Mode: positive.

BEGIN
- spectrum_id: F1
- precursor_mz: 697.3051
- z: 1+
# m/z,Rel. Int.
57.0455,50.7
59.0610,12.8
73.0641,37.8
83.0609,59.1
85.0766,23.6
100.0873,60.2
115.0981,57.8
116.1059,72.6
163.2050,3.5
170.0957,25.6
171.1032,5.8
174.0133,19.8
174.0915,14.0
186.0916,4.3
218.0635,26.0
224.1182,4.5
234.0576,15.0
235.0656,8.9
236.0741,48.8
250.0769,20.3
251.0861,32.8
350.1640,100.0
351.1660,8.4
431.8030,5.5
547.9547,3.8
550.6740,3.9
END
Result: Fragments with one fitting formula: 85.0766 C4H9N2+, 59.0610 C2H7N2+, 57.0455 C2H5N2+. No formula scored well. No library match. Retention 722 s.

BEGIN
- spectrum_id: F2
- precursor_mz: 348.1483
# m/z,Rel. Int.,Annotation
83.0613,2.4,
85.0766,10.4,C4H9N2+
99.0670,16.0,
113.0825,17.6,C4H9N4+
114.0906,3.9,
170.0962,3.7,
171.0916,4.8,
171.1049,14.6,
174.0139,3.1,
186.1153,17.5,
203.0947,3.8,
204.0477,19.9,C11H10NOS+
218.0634,6.9,C12H12NOS+
219.0711,25.2,C10H11N4S+
221.0507,11.7,C9H9N4OS+
236.0748,100.0,C12H14NO2S+
237.0782,7.0,
251.0846,3.7,
260.0744,2.0,
348.1490,5.6,C16H22N5O2S+ (precursor)
END
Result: Tentative composition C16H22N5O2S+. This scan alone may not settle the call. (p = 0.72). Retention 734 s.

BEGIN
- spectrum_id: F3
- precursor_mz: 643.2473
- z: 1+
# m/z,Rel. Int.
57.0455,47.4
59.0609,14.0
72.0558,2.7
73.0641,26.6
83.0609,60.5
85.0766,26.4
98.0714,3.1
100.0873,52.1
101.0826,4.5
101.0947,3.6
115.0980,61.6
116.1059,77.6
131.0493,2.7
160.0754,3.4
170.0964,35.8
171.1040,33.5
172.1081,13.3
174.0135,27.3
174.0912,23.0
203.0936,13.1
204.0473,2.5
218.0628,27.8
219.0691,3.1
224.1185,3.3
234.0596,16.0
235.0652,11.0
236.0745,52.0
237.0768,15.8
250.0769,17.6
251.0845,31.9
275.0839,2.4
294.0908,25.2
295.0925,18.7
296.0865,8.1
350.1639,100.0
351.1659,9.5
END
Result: Fragments with one fitting formula: 85.0766 C4H9N2+, 59.0609 C2H7N2+, 57.0455 C2H5N2+. No formula scored well. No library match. Retention 740 s.

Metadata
Source given for the study: environmental samples
Run details: method: carbonyl derivatization
Project: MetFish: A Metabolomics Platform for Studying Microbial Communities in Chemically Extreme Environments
